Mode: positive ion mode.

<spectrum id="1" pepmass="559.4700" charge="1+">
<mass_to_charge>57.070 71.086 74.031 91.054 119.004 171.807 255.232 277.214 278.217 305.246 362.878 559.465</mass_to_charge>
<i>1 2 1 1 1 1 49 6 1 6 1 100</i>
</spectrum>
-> Ranked ion formulas (unconfirmed): C31H63N2O6+ (score 0.21, explains 77%); C34H64NaO4+ (score 0.11, explains 77%). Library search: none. Eluted at 7.3 min.

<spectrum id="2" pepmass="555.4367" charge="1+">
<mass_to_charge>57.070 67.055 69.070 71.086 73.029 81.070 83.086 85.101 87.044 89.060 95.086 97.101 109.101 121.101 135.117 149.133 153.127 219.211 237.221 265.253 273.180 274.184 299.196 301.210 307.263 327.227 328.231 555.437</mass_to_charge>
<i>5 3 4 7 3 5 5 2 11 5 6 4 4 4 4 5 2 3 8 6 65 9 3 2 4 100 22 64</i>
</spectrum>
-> Ranked ion formulas (unconfirmed): C31H59N2O6+ (score 0.57, explains 88%). Assuming C31H59N2O6+: main product ions: 327.227 C17H31N2O4+, 307.263 C20H35O2+, 273.180 C13H25N2O4+, 265.253 C18H33O+, 237.221 C16H29O+, 149.133 C11H17+, 135.117 C10H15+, 121.101 C9H13+, 95.086 C7H11+, 87.044 C4H7O2+, 83.086 C6H11+, 81.070 C6H9+, 71.086 C5H11+, 69.070 C5H9+, 57.070 C4H9+. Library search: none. Eluted at 7.2 min.

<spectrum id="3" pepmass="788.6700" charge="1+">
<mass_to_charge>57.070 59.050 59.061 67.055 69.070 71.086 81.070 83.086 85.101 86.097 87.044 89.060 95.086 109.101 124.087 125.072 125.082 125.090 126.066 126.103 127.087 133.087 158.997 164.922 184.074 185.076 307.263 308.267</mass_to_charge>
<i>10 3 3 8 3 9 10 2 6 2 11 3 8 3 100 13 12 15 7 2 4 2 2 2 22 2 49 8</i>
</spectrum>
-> Low-mass fragments fit 126.066 C5H8N3O+, 125.082 C5H9N4+, 125.072 C6H9N2O+, 95.086 C7H11+, 87.044 C4H7O2+, 85.101 C6H13+, 81.070 C6H9+, 71.086 C5H11+, 67.055 C5H7+, 57.070 C4H9+. No confident formula. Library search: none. Eluted at 7.2 min.

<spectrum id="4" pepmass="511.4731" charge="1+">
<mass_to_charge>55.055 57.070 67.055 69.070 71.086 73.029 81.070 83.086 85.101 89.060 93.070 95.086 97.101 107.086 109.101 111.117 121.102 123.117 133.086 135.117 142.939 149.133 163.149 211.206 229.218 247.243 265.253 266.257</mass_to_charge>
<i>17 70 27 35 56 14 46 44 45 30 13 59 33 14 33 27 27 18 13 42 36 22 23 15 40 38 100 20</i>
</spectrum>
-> Low-mass fragments fit 163.149 C12H19+, 149.133 C11H17+, 135.117 C10H15+, 133.086 C6H13O3+, 123.117 C9H15+, 121.102 C9H13+, 111.117 C8H15+, 109.101 C8H13+, 107.086 C8H11+, 97.101 C7H13+, 95.086 C7H11+, 93.070 C7H9+, 89.060 C4H9O2+, 85.101 C6H13+, 83.086 C6H11+, 81.070 C6H9+, 73.029 C3H5O2+, 71.086 C5H11+, 69.070 C5H9+, 67.055 C5H7+, 57.070 C4H9+, 55.055 C4H7+. No confident formula. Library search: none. Eluted at 7.3 min.

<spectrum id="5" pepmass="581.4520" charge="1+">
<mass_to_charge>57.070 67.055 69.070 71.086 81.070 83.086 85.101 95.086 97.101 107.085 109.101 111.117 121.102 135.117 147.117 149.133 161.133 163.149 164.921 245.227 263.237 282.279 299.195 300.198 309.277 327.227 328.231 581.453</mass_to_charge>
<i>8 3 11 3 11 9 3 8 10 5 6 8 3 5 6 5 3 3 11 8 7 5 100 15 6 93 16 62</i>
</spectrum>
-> Tentative composition C36H62NaO4+. Eluted at 7.3 min.

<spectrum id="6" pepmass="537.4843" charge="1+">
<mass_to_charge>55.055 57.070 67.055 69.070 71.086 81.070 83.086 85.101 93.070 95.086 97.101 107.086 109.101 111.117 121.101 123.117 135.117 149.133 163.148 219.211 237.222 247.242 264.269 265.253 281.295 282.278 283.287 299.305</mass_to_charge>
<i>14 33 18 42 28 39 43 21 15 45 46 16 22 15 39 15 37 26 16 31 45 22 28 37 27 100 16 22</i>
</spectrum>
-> Ion formula C34H65O4+; adduct and structure open. Likely class: Fatty Acyls. Eluted at 7.3 min.
Fragment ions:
- 55.055 C4H7+
- 57.070 C4H9+
- 67.055 C5H7+
- 69.070 C5H9+
- 71.086 C5H11+
- 81.070 C6H9+
- 83.086 C6H11+
- 85.101 C6H13+
- 93.070 C7H9+
- 95.086 C7H11+
- 97.101 C7H13+
- 107.086 C8H11+
- 109.101 C8H13+
- 111.117 C8H15+
- 121.101 C9H13+
- 123.117 C9H15+
- 135.117 C10H15+
- 149.133 C11H17+
- 163.148 C12H19+
- 219.211 C16H27+
- 237.222 C16H29O+
- 247.242 C18H31+
- 265.253 C18H33O+

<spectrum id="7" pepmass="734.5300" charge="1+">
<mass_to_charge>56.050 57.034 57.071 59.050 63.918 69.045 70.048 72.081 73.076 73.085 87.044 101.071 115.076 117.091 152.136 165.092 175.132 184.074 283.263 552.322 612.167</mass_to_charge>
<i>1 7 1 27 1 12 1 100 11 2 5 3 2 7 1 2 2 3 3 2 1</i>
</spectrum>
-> Low-mass fragments fit 87.044 C4H7O2+, 73.076 C3H9N2+, 72.081 C4H10N+, 69.045 C3H5N2+, 59.050 C3H7O+, 57.034 C3H5O+. No confident formula. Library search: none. Eluted at 7.2 min.

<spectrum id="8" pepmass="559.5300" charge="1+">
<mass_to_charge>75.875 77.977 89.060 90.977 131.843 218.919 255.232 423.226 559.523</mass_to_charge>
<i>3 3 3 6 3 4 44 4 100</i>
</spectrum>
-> Low-mass fragments fit 89.060 C4H9O2+. Ranked ion formulas (unconfirmed): C34H71O5+ (score 0.18, explains 42%). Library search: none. Eluted at 7.2 min.

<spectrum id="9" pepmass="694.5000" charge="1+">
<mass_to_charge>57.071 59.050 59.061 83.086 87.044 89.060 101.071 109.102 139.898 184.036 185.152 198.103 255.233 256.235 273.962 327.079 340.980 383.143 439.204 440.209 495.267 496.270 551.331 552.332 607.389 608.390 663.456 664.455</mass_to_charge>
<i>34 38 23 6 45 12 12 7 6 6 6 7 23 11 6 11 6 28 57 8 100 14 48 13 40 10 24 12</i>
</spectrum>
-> Losses from the precursor: CH5N to 663.456. Low-mass fragments fit 109.102 C8H13+, 101.071 C4H9N2O+, 89.060 C4H9O2+, 87.044 C4H7O2+, 83.086 C6H11+, 59.061 C2H7N2+, 59.050 C3H7O+, 57.071 C4H9+. No confident formula. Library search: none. Eluted at 7.2 min.

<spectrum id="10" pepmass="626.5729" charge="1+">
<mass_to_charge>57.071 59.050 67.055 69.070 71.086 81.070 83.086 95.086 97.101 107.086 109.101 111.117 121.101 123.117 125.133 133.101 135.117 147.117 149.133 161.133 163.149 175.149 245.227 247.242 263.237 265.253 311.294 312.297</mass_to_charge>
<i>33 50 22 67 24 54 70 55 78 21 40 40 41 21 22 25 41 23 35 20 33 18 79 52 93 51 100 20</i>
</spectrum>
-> Ion C38H76NO5+, likely [M+NH4]+ of C38H72O5; structure open. Likely class: Fatty Acyls. Eluted at 7.2 min.
Fragment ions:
- 57.071 C4H9+
- 59.050 C3H7O+
- 67.055 C5H7+
- 69.070 C5H9+
- 71.086 C5H11+
- 81.070 C6H9+
- 83.086 C6H11+
- 95.086 C7H11+
- 97.101 C7H13+
- 107.086 C8H11+
- 109.101 C8H13+
- 111.117 C8H15+
- 121.101 C9H13+
- 123.117 C9H15+
- 125.133 C9H17+
- 133.101 C10H13+
- 135.117 C10H15+
- 147.117 C11H15+
- 149.133 C11H17+
- 161.133 C12H17+
- 163.149 C12H19+
- 175.149 C13H19+
- 245.227 C18H29+
- 247.242 C18H31+
- 263.237 C18H31O+
- 265.253 C18H33O+
- 311.294 C20H39O2+

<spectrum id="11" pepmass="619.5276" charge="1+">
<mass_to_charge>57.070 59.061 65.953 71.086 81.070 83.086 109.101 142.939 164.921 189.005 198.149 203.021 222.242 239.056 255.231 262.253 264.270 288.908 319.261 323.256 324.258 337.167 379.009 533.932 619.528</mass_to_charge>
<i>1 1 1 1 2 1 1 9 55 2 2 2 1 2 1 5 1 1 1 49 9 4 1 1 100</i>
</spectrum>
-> Tentative composition C37H72NaO5+. This ion alone may not settle the call. Eluted at 7.4 min.

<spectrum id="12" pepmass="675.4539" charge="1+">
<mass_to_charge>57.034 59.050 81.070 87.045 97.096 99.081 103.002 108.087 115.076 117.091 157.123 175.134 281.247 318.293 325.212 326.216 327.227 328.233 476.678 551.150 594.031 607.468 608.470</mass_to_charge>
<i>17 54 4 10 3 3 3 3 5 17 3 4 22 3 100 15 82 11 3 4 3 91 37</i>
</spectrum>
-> Low-mass fragments fit 117.091 C6H13O2+, 115.076 C6H11O2+, 87.045 C4H7O2+, 59.050 C3H7O+, 57.034 C3H5O+. No confident formula. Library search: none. Eluted at 7.3 min.

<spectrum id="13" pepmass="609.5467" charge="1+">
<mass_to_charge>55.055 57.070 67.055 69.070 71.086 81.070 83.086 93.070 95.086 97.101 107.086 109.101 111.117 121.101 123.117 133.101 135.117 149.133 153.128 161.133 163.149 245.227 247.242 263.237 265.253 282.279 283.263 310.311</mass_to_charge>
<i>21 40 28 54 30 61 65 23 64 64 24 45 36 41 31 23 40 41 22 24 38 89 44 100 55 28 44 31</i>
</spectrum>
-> Tentative composition C38H73O5+. Eluted at 7.1 min.
Fragment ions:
- 55.055 C4H7+
- 57.070 C4H9+
- 67.055 C5H7+
- 69.070 C5H9+
- 71.086 C5H11+
- 81.070 C6H9+
- 83.086 C6H11+
- 93.070 C7H9+
- 95.086 C7H11+
- 97.101 C7H13+
- 107.086 C8H11+
- 109.101 C8H13+
- 111.117 C8H15+
- 121.101 C9H13+
- 123.117 C9H15+
- 133.101 C10H13+
- 135.117 C10H15+
- 149.133 C11H17+
- 153.128 C10H17O+
- 161.133 C12H17+
- 163.149 C12H19+
- 245.227 C18H29+
- 247.242 C18H31+
- 263.237 C18H31O+
- 265.253 C18H33O+
- 283.263 C18H35O2+

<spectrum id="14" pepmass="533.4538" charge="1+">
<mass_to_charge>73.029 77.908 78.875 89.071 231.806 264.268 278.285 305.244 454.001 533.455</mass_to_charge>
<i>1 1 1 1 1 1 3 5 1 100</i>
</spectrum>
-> Low-mass fragments fit 89.071 C3H9N2O+, 73.029 C3H5O2+. Ranked ion formulas (unconfirmed): C29H61N2O6+ (score 0.10, explains 66%). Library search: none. Eluted at 7.3 min.

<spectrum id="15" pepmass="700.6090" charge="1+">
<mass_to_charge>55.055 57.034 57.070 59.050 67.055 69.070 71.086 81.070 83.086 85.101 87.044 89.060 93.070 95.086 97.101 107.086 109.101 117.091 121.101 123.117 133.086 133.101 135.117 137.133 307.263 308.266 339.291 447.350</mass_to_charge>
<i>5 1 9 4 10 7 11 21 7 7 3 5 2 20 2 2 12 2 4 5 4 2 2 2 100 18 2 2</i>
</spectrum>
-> Ranked ion formulas (unconfirmed): C41H82NO7+ (score 0.89, explains 93%). Assuming C41H82NO7+: peaks explained: 307.263 C20H35O2+, 123.117 C9H15+, 109.101 C8H13+, 95.086 C7H11+, 85.101 C6H13+, 83.086 C6H11+, 81.070 C6H9+, 71.086 C5H11+, 69.070 C5H9+, 67.055 C5H7+, 57.070 C4H9+, 55.055 C4H7+. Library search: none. Eluted at 7.3 min.

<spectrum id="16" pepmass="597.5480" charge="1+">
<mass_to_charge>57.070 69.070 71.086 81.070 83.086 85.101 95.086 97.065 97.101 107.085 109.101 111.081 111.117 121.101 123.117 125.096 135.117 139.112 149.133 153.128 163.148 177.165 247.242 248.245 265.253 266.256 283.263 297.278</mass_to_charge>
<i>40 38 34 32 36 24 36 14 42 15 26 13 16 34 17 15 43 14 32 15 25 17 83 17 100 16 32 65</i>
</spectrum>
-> Ion C37H73O5+, likely [M+H]+ of C37H72O5; structure open. Eluted at 7.4 min.
Fragment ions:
- 57.070 C4H9+
- 69.070 C5H9+
- 71.086 C5H11+
- 81.070 C6H9+
- 83.086 C6H11+
- 85.101 C6H13+
- 95.086 C7H11+
- 97.065 C6H9O+
- 97.101 C7H13+
- 107.085 C8H11+
- 109.101 C8H13+
- 111.081 C7H11O+
- 111.117 C8H15+
- 121.101 C9H13+
- 123.117 C9H15+
- 125.096 C8H13O+
- 135.117 C10H15+
- 139.112 C9H15O+
- 149.133 C11H17+
- 153.128 C10H17O+
- 163.148 C12H19+
- 177.165 C13H21+
- 247.242 C18H31+
- 265.253 C18H33O+
- 283.263 C18H35O2+
- 297.278 C19H37O2+
Chance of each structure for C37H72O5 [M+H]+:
- (18-methoxy-18-oxooctadecan-7-yl) 12-hydroxyoctadecanoate, CCCCCCC(O)CCCCCCCCCCC(=O)OC(CCCCCC)CCCCCCCCCCC(=O)OC 26%
- other 74%

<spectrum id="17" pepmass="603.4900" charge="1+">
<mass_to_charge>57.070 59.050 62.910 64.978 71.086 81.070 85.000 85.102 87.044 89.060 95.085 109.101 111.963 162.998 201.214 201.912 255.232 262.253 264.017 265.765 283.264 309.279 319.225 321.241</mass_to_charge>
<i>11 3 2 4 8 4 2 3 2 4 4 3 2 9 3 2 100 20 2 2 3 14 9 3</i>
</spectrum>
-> Low-mass fragments fit 71.086 C5H11+, 57.070 C4H9+. No confident formula. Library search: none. Eluted at 7.2 min.

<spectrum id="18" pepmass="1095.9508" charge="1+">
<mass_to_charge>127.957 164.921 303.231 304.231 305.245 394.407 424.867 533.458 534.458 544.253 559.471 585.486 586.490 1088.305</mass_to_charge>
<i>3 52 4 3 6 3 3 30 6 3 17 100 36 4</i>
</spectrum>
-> Ion formula C68H128NaO8+; adduct and structure open. This ion alone may not settle the call. Some main peaks are unassigned, so the spectrum may be mixed. Eluted at 7.3 min.

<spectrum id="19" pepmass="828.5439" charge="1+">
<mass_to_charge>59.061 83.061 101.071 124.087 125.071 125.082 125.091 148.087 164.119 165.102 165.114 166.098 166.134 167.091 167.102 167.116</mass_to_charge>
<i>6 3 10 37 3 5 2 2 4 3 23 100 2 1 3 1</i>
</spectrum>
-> Low-mass fragments fit 101.071 C4H9N2O+, 59.061 C2H7N2+. No confident formula. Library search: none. Eluted at 7.2 min.

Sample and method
Organism or sample type: Homo sapiens
Acquired on: Q Exactive
Run details: material: feces; method: C18 reverse phase, positive ESI, Q Exactive; extract: ethanol-water (9:1); time: day 7
Tags: SEED, untargeted metabolomics, fecal
